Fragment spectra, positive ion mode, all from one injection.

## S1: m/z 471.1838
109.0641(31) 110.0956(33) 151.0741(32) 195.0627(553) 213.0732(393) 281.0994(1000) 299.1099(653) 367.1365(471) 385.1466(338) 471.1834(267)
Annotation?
[M+Na]+ of C20H32O11, probably CC(O)CC(=O)OC(C)CC(=O)OC(C)CC(=O)OC(C)CC(=O)OC(C)CC(=O)O. Likely class: Carboxylic acids and derivatives. RT 676 s.
Ranked candidates for C20H32O11 [M+Na]+: 78% CC(O)CC(=O)OC(C)CC(=O)OC(C)CC(=O)OC(C)CC(=O)OC(C)CC(=O)O; 22% other

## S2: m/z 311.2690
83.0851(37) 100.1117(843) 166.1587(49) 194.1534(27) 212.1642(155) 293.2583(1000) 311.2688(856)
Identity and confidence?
Precursor loses H2O to 293.2583. Tentatively 1,8-diazacycloicosane-9,20-dione, O=C1CCCCCCCCCCC(=O)NCCCCCCN1 (C18H34N2O2, [M+H]+). RT 683 s.
Ranked candidates for C18H34N2O2 [M+H]+: 52% 1,8-diazacycloicosane-9,20-dione, O=C1CCCCCCCCCCC(=O)NCCCCCCN1; 48% other

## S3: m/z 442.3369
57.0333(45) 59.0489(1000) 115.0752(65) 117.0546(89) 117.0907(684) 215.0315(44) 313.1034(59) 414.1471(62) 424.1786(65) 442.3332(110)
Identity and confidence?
[M+NH4]+ of C21H44O8, probably PPG (7), CC(O)COC(C)COC(C)COC(C)COC(C)COC(C)COC(C)CO. Likely class: Organooxygen compounds. A better scan would help confirm this. RT 688 s.
Ranked candidates for C21H44O8 [M+NH4]+: 86% PPG (7), CC(O)COC(C)COC(C)COC(C)COC(C)COC(C)COC(C)CO; 14% other

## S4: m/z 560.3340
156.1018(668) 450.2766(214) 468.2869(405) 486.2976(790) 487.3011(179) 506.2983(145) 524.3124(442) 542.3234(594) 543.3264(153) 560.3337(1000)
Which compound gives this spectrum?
Precursor loses H2O to 542.3234, 2 H2O to 524.3124. Small ions: 156.1018 C8H14NO2+. RT 696 s.

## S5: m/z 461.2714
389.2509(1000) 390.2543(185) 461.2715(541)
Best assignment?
C21H42NaO9+; most likely C21H42O9 as [M+Na]+. No structure assigned. RT 697 s.
Ranked candidates for C21H42O9 [M+Na]+: 24% CC(O)COC(C)COC(C)COC(C)COC(C)COC(C)COCCC(=O)O; 11% CC(O)COC(C)COC(C)COC(C)COC(C)COC(C)COC(C)C(=O)O (in silico); 65% other

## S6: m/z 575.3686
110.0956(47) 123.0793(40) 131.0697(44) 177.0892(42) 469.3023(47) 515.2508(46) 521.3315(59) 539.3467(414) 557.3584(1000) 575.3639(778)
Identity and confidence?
Precursor loses H2O to 557.3584, 2 H2O to 539.3467. RT 706 s.

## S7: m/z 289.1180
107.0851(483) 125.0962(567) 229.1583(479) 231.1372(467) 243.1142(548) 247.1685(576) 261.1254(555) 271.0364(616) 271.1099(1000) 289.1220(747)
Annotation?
Best ion formula, uncertain: C15H17N2O4+. A better scan would help confirm this. RT 718 s.

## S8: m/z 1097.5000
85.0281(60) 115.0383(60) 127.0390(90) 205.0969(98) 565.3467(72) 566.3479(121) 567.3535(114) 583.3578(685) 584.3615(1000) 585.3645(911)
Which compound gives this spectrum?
Small ions: 127.0390 C6H7O3+, 115.0383 C5H7O3+, 85.0281 C4H5O2+. RT 727 s.

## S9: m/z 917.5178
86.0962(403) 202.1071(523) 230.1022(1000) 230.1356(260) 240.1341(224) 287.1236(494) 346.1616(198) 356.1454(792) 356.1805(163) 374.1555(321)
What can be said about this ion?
Small ions: 86.0962 C5H12N+. RT 736 s.

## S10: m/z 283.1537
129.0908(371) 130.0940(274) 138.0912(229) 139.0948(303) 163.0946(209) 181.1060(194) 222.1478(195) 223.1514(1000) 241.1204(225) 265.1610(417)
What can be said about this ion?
Ion formula C15H23O5+; adduct and structure open. A better scan would help confirm this. RT 738 s.

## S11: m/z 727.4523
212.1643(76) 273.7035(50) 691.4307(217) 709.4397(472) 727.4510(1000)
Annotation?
Precursor loses H2O to 709.4397, 2 H2O to 691.4307. Best ion formula, uncertain: C41H63N2O9+. RT 738 s.

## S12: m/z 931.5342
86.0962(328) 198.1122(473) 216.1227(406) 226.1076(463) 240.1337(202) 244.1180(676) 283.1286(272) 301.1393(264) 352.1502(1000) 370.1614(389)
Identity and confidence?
Small ions: 86.0962 C5H12N+. RT 744 s.

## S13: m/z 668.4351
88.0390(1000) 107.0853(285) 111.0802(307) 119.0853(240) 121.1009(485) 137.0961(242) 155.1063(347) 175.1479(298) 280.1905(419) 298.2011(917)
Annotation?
Best ion formula, uncertain: C36H62NO10+. RT 749 s.

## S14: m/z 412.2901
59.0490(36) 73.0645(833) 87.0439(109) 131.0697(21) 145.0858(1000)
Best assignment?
Best ion formula, uncertain: C19H42NO8+. RT 751 s.

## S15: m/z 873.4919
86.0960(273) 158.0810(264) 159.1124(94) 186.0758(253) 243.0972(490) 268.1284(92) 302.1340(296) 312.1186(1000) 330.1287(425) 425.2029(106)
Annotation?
Best ion formula, uncertain: C39H69N8O14+. RT 752 s.

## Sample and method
Source given for the study: environmental samples
Acquired on: Q Exactive
Preparation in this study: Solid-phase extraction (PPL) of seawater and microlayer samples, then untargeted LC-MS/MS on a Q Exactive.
Material: dissolved organic matter
Extract: solid-phase extraction (PPL)
Setting: seaspray mesocosm
Title: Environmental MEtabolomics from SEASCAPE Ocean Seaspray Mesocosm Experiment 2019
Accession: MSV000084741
